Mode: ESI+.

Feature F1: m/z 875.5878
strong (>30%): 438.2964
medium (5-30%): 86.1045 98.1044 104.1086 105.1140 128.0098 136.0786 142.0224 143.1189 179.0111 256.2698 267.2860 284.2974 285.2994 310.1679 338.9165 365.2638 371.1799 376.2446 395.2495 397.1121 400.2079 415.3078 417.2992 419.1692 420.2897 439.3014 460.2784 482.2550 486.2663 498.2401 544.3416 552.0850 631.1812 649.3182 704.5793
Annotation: Ion formula probably C42H89N2O12P2+. This ion alone may not settle the call. tR 7.0 min.
Fragment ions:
- 438.2964 C21H45NO6P+
- 365.2638 C17H37N2O6+
- 179.0111 C5H8O5P+
- 128.0098 CH7NO4P+

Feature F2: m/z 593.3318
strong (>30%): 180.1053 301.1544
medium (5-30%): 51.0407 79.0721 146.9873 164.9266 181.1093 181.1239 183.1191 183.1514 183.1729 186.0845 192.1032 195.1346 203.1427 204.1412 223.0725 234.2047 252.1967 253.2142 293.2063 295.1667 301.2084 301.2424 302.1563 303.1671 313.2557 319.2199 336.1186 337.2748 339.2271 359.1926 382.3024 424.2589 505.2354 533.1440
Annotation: Ion formula probably C33H45N4O6+. A better scan would help confirm this. tR 7.4 min.
Chance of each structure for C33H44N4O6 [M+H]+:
- Urobilinogen, CCC1=C(C)C(Cc2[nH]c(Cc3[nH]c(CC4NC(=O)C(C)=C4CC)c(C)c3CCC(=O)O)c(CCC(=O)O)c2C)NC1=O 0.24
- CCC1=C(C)C(Cc2[nH]c(Cc3[nH]c(C=C4NC(=O)C(C)C4CC)c(C)c3CCC(O)O)c(CCC(=O)O)c2C)=NC1=O 0.03
- CCC1=C(C)C(Cc2[nH]c(Cc3[nH]c(C=C4NC(O)C(C)C4CC)c(C)c3CCC(=O)O)c(CCC(=O)O)c2C)=NC1=O 0.03
- something else 0.70
Fragment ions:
- 505.2354 C29H33N2O6+
- 424.2589 C25H34N3O3+
- 359.1926 C15H27N4O6+
- 339.2271 C18H31N2O4+
- 337.2748 C21H37O3+
- 336.1186 C15H18N3O6+
- 303.1671 C12H23N4O5+
- 301.1544 C17H21N2O3+
- 295.1667 C15H23N2O4+
- 293.2063 C13H29N2O5+
- 252.1967 C15H26NO2+
- 223.0725 C10H11N2O4+
- 203.1427 C14H19O+
- 195.1346 C7H19N2O4+

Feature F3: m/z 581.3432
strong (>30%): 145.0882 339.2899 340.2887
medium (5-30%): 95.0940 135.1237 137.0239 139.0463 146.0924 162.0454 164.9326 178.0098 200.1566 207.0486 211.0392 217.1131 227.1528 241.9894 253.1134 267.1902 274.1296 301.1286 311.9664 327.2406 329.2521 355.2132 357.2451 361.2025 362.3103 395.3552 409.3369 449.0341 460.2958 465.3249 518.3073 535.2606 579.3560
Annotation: Ion formula probably C28H54O10P+. A better scan would help confirm this. tR 8.1 min.

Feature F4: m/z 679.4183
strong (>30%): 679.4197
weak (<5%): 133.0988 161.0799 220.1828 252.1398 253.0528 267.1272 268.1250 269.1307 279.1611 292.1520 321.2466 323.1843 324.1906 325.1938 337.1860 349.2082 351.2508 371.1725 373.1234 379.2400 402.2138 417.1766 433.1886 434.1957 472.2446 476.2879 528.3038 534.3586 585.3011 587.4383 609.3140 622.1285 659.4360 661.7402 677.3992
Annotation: Ion formula probably C39H60NaO8+. This ion alone may not settle the call. tR 8.6 min.

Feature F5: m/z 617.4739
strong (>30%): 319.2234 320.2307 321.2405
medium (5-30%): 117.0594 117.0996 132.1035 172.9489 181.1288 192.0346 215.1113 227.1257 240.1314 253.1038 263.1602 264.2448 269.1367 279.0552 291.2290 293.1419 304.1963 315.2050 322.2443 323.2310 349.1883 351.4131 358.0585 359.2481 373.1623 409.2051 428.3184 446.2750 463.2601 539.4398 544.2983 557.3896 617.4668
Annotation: Ion formula probably C36H66NaO6+. tR 9.3 min.
Fragment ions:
- 319.2234 C18H32NaO3+
- 291.2290 C17H32NaO2+
- 263.1602 C14H24NaO3+
- 253.1038 C11H18NaO5+
- 227.1257 C10H20NaO4+

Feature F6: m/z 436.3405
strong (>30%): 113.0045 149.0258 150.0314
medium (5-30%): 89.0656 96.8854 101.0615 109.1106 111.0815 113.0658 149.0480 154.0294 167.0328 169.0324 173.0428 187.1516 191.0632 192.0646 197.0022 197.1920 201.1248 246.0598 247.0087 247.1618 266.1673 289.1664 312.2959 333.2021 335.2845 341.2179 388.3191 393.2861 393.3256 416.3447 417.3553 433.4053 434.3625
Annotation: Ion formula probably C26H46NO4+. tR 9.9 min.

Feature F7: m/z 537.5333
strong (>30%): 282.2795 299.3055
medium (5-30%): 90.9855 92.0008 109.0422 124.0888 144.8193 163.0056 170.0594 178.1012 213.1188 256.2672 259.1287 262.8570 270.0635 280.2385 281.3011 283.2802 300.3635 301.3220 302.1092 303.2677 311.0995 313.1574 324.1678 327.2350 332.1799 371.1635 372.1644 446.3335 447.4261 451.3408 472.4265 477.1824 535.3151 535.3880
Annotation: Ion formula probably C34H69N2O2+. Much of the strong signal is not assigned to this ion. tR 10.9 min.

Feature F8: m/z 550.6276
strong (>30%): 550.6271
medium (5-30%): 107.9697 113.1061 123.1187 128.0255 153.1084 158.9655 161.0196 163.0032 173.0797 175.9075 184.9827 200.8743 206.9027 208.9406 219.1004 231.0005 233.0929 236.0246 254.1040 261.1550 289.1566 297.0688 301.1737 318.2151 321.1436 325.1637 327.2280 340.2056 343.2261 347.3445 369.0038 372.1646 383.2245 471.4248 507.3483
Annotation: Ion formula probably C38H80N+. tR 11.8 min.

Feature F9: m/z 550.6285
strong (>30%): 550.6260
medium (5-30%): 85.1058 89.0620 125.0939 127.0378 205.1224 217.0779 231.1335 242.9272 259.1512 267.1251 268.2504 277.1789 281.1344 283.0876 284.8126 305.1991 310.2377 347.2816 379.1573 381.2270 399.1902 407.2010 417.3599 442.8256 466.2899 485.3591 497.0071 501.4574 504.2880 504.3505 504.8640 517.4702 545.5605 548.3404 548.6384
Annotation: Ion formula probably C38H80N+. A better scan would help confirm this. Much of the strong signal is not assigned to this ion. tR 12.2 min.

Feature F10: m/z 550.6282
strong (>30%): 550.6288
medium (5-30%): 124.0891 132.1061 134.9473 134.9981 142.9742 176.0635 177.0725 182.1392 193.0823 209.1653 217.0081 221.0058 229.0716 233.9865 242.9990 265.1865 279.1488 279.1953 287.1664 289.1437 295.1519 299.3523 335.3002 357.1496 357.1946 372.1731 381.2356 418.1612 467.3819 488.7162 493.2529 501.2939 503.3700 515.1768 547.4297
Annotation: Ion formula probably C38H80N+. Much of the strong signal is not assigned to this ion. tR 12.5 min.

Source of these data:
Species: Mus musculus
MS platform: maXis
Method: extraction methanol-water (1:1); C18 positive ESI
Health: healthy
Extract: methanol-water (1:1)
Sex: female
Genotype: specific pathogen free
Dataset: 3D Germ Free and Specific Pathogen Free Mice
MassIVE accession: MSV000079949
